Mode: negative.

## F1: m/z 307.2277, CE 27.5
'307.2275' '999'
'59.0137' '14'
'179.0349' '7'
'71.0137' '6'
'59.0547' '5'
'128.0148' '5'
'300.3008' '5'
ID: Composition C19H31O3-; not identified further.

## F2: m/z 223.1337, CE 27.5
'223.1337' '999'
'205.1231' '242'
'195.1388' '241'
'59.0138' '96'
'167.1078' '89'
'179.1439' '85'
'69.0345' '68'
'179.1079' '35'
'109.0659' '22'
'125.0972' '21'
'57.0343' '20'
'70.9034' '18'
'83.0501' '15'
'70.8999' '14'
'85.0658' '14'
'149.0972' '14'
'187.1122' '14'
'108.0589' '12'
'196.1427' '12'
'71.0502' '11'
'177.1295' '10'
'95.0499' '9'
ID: Tentatively the lipid FA 13:3;O (C13H20O3, [M-H]-). Estimated probability 0.68.
Fragment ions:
  57.0343: C3H5O- (C10H14O2 lost)
  59.0138: C2H3O2- (C11H16O lost)
  69.0345: C4H5O- (C9H14O2 lost)
  71.0502: C4H7O- (C9H12O2 lost)
  83.0501: C5H7O- (C8H12O2 lost)
  85.0658: C5H9O- (C8H10O2 lost)
  109.0659: C7H9O- (C6H10O2 lost)
  125.0972: C8H13O- (C5H6O2 lost)
  149.0972: C10H13O- (C3H6O2 lost)
  167.1078: C10H15O2- (C3H4O lost)
  177.1295: C12H17O- (CH2O2 lost)
  179.1079: C11H15O2- (C2H4O lost)
  179.1439: C12H19O- (CO2 lost)
  195.1388: C12H19O2- (CO lost)
  205.1231: C13H17O2- (H2O lost)
  223.1337: C13H19O3- (precursor)

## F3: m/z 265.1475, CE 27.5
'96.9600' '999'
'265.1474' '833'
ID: Likely Dodecyl sulfate, CCCCCCCCCCCCOS(=O)(=O)O or a close isomer (C12H26O4S, [M-H]-). Estimated probability 0.80.
Structure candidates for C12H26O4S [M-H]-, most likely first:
  Dodecyl sulfate, CCCCCCCCCCCCOS(=O)(=O)O 0.80
  something else 0.20
Fragment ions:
  96.9600: HO4S- (C12H24 lost)
  265.1474: C12H25O4S- (precursor)

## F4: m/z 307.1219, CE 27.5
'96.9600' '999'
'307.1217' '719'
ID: Tentative formulas, best first: C13H23O6S- 0.87. If right, neutral C13H24O6S, [M-H]-.

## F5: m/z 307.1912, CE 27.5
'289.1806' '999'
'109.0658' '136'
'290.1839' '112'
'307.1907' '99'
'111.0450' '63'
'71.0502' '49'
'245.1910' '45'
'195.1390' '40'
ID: Composition C18H27O4-; not identified further.

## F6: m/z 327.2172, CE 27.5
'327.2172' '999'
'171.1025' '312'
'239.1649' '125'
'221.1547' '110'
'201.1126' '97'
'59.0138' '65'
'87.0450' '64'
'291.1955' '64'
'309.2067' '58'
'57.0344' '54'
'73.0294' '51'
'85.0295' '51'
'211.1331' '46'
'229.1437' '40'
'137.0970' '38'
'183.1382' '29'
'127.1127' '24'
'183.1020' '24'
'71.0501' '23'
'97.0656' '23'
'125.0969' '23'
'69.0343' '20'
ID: Tentatively the lipid FA 18:2;O3 (C18H32O5, [M-H]-). Estimated probability 0.52.
Fragment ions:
  57.0344: C3H5O-
  59.0138: C2H3O2-
  69.0343: C4H5O-
  71.0501: C4H7O-
  73.0294: C3H5O2-
  85.0295: C4H5O2-
  87.0450: C4H7O2-
  97.0656: C6H9O-
  125.0969: C8H13O-
  127.1127: C8H15O-
  137.0970: C9H13O- (C9H18O4 lost)
  171.1025: C9H15O3- (C9H16O2 lost)
  221.1547: C14H21O2- (C4H10O3 lost)
  327.2172: C18H31O5- (precursor)

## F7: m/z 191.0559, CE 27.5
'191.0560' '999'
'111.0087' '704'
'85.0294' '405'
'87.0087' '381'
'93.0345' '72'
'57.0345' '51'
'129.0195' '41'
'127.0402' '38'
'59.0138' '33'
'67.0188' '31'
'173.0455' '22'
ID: [M-H]- of C7H12O6, probably Quinic acid, O=C(O)C1(O)CC(O)C(O)C(O)C1. Estimated probability 0.82.
Structure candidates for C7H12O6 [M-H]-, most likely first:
  Quinic acid, O=C(O)C1(O)CC(O)C(O)C(O)C1 0.82
  something else 0.18
Fragment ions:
  57.0345: C3H5O- (C4H6O5 lost)
  59.0138: C2H3O2- acetate or sugar cross-ring ion
  67.0188: C4H3O- (C3H8O5 lost)
  85.0294: C4H5O2- (C3H6O4 lost)
  87.0087: C3H3O3- (C4H8O3 lost)
  93.0345: C6H5O- (CH6O5 lost)
  111.0087: C5H3O3- (C2H8O3 lost)
  127.0402: C6H7O3- (CH2O2 + H2O lost)
  129.0195: C5H5O4- (C2H6O2 lost)
  191.0560: C7H11O6- (precursor)

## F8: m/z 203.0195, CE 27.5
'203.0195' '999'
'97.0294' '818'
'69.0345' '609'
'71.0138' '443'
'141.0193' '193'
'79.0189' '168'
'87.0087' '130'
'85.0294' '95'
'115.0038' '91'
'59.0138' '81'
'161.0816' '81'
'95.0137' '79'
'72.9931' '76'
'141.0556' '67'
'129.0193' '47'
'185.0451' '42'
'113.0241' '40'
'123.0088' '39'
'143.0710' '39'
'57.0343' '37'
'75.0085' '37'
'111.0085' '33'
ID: [M-H]- of C7H8O7; best candidate, uncertain: Daucic acid, O=C(O)C1=CC(O)C(O)C(C(=O)O)O1. Estimated probability 0.62.
Structure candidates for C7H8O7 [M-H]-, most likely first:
  Daucic acid, O=C(O)C1=CC(O)C(O)C(C(=O)O)O1 0.62
  O=C(O)CC(O)C1OC(=O)C(O)=C1O 0.04
  something else 0.34
Fragment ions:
  57.0343: C3H5O- (C4H2O6 lost)
  59.0138: C2H3O2- (C5H4O5 lost)
  69.0345: C4H5O- (C3H2O6 lost)
  71.0138: C3H3O2- (C4H4O5 lost)
  72.9931: C2HO3- (C5H6O4 lost)
  75.0085: C2H3O3- (C5H4O4 lost)
  79.0189: C5H3O- (C2H4O6 lost)
  85.0294: C4H5O2- (C3H2O5 lost)
  87.0087: C3H3O3- (C4H4O4 lost)
  95.0137: C5H3O2- (C2H4O5 lost)
  97.0294: C5H5O2- (C2H2O5 lost)
  111.0085: C5H3O3- (C2H4O4 lost)
  113.0241: C5H5O3- (C2H2O4 lost)
  115.0038: C4H3O4- (C3H4O3 lost)
  129.0193: C5H5O4- (C2H2O3 lost)
  141.0193: C6H5O4- (CH2O3 lost)
  203.0195: C7H7O7- (precursor)

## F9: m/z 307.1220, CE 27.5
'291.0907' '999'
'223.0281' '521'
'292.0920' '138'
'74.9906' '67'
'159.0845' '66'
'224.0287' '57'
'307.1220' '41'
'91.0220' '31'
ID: Tentative formulas, best first: C13H23O6S- 0.85. If right, neutral C13H24O6S, [M-H]-. Under C13H23O6S-: main product ions: 291.0907 C12H19O6S-, 223.0281 C7H11O6S-, 159.0845 C8H15OS-, 74.9906 C2H3OS-.

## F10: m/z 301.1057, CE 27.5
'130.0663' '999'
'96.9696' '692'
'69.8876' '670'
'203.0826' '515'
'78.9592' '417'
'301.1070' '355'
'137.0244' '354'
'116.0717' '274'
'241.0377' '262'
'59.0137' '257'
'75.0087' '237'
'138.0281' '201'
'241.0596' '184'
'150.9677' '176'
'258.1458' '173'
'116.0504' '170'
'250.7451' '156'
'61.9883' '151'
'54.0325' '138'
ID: Low-mass fragments fit 130.0663 C9H8N-, 116.0717 C5H10NO2-, 116.0504 C8H6N-, 75.0087 C2H3O3-, 59.0137 C2H3O2-.

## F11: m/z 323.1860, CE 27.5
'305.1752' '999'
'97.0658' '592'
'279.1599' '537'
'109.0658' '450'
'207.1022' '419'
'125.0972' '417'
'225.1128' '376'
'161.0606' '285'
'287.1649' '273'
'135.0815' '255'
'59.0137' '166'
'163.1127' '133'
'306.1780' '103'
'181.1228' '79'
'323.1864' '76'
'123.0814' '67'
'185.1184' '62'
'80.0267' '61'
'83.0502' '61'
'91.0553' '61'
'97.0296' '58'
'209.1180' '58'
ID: Composition C18H27O5-; not identified further. Estimated probability 1.00.
Fragment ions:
  59.0137: C2H3O2-
  83.0502: C5H7O-
  91.0553: C7H7-
  97.0296: C5H5O2-
  97.0658: C6H9O-
  109.0658: C7H9O-
  123.0814: C8H11O-
  125.0972: C8H13O- (C10H14O4 lost)
  135.0815: C9H11O- (C9H16O4 lost)
  161.0606: C10H9O2- (C8H18O3 lost)
  163.1127: C11H15O- (C7H12O4 lost)
  185.1184: C10H17O3- (C8H10O2 lost)
  207.1022: C12H15O3- (C6H12O2 lost)
  209.1180: C12H17O3- (C6H10O2 lost)
  323.1864: C18H27O5- (precursor)

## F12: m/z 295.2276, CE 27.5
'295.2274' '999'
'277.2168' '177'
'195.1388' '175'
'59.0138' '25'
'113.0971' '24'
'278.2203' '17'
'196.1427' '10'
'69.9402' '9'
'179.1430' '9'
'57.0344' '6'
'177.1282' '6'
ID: Composition C18H31O3-; not identified further. Estimated probability 1.00.
Fragment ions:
  59.0138: C2H3O2-
  113.0971: C7H13O- (C11H18O2 lost)
  195.1388: C12H19O2- (C6H12O lost)
  295.2274: C18H31O3- (precursor)

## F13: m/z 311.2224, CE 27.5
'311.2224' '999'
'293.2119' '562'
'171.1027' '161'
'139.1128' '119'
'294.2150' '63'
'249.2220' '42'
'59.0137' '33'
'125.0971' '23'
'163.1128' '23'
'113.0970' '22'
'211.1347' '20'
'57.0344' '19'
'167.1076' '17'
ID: Composition C18H31O4-; not identified further.

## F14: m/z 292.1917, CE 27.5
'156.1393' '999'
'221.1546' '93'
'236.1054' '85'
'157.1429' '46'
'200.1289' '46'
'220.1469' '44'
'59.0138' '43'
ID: [M-H]- of C17H27NO3, probably Nonivamide, CCCCCCCCC(=O)NCc1ccc(O)c(OC)c1. Estimated probability 0.74.
Structure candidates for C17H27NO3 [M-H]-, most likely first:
  Nonivamide, CCCCCCCCC(=O)NCc1ccc(O)c(OC)c1 0.74
  Nordihydrocapsaicin, COc1cc(CNC(=O)CCCCCC(C)C)ccc1O 0.16
  something else 0.10
Fragment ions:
  59.0138: C2H3O2-
  156.1393: C9H18NO- from *NC(=O)CCCCCCCC
  200.1289: C10H18NO3- (C7H8 lost)
  221.1546: C14H21O2- (C3H5NO lost)

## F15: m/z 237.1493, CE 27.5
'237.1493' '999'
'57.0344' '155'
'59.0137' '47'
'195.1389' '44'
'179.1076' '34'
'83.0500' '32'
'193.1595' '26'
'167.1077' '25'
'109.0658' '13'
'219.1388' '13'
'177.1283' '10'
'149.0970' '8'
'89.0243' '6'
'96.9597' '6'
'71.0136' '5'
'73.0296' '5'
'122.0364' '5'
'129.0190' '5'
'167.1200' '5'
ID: Tentatively the lipid FA 14:3;O (C14H22O3, [M-H]-). Estimated probability 0.51.
Fragment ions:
  57.0344: C3H5O- (C11H16O2 lost)
  59.0137: C2H3O2- (C12H18O lost)
  83.0500: C5H7O- (C9H14O2 lost)
  109.0658: C7H9O- (C7H12O2 lost)
  149.0970: C10H13O- (C4H8O2 lost)
  167.1077: C10H15O2- (C4H6O lost)
  177.1283: C12H17O- (C2H4O2 lost)
  179.1076: C11H15O2- (C3H6O lost)
  193.1595: C13H21O- (CO2 lost)
  195.1389: C12H19O2- (C2H2O lost)
  219.1388: C14H19O2- (H2O lost)
  237.1493: C14H21O3- (precursor)

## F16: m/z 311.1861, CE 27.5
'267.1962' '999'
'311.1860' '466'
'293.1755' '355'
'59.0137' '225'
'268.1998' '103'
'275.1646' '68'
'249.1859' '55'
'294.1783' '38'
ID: Likely formula C17H28O5 ([M-H]-, ion C17H27O5-).

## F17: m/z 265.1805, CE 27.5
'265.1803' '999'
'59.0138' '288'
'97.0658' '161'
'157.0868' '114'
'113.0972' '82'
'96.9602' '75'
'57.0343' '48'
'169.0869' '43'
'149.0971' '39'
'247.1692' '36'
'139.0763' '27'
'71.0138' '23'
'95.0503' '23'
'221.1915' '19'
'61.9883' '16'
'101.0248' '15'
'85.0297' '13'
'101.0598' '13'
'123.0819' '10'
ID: Tentatively the lipid FA 16:3;O (C16H26O3, [M-H]-). Estimated probability 0.65.
Fragment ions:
  57.0343: C3H5O-
  59.0138: C2H3O2-
  71.0138: C3H3O2- (C13H22O lost)
  85.0297: C4H5O2- (C12H20O lost)
  95.0503: C6H7O- (C10H18O2 lost)
  97.0658: C6H9O- (C10H16O2 lost)
  101.0248: C4H5O3- (C12H20 lost)
  113.0972: C7H13O- (C9H12O2 lost)
  139.0763: C8H11O2- (C8H14O lost)
  149.0971: C10H13O- (C6H12O2 lost)
  157.0868: C8H13O3- (C8H12 lost)
  169.0869: C9H13O3- (C7H12 lost)
  221.1915: C15H25O- (CO2 lost)
  265.1803: C16H25O3- (precursor)

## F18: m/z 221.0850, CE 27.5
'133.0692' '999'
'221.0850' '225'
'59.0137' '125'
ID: Tentative formulas, best first: C9H17O4S- 0.84. If right, neutral C9H18O4S, [M-H]-. Under C9H17O4S-: assigned ions: 133.0692 C6H13OS-, 59.0137 C2H3O2-.

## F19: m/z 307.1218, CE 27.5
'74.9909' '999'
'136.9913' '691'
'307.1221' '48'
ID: Tentative formulas, best first: C13H23O6S- 0.86. If right, neutral C13H24O6S, [M-H]-. Under C13H23O6S-: assigned ions: 136.9913 C3H5O4S-, 74.9909 C2H3OS-.

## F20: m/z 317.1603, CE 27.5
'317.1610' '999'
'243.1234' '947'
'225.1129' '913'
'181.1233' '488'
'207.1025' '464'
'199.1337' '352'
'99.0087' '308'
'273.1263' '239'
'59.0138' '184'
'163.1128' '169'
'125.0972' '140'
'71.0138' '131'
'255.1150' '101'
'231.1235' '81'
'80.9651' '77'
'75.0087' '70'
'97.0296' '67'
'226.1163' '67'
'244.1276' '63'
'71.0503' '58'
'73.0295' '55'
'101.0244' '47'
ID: Composition C15H25O7-; not identified further. Estimated probability 1.00.
Fragment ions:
  59.0138: C2H3O2-
  71.0138: C3H3O2-
  71.0503: C4H7O-
  73.0295: C3H5O2-
  75.0087: C2H3O3-
  97.0296: C5H5O2-
  99.0087: C4H3O3-
  101.0244: C4H5O3-
  125.0972: C8H13O- (C7H12O6 lost)
  163.1128: C11H15O- (C4H10O6 lost)
  181.1233: C11H17O2- (C4H8O5 lost)
  199.1337: C11H19O3- (C4H6O4 lost)
  207.1025: C12H15O3- (C3H10O4 lost)
  225.1129: C12H17O4- (C3H8O3 lost)
  231.1235: C11H19O5- (C4H6O2 lost)
  317.1610: C15H25O7- (precursor)

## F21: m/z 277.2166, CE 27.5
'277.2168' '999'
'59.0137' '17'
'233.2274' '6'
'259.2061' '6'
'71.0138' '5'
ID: Likely formula C18H30O2 ([M-H]-, ion C18H29O2-). Estimated probability 0.99.
Fragment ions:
  59.0137: C2H3O2-
  71.0138: C3H3O2-
  233.2274: C17H29- (CO2 lost)
  277.2168: C18H29O2- (precursor)

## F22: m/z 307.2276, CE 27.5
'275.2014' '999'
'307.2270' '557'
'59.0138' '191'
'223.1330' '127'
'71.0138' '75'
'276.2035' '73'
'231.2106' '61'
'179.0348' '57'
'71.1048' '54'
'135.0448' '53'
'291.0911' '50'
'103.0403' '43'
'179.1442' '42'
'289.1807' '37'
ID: Likely formula C19H32O3 ([M-H]-, ion C19H31O3-).

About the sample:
Study organism: Calystegia hederacea
MS platform: Q Exactive
Project: Reference metabolome of Calystegia hederacea, several tissues, redundant spectra removed
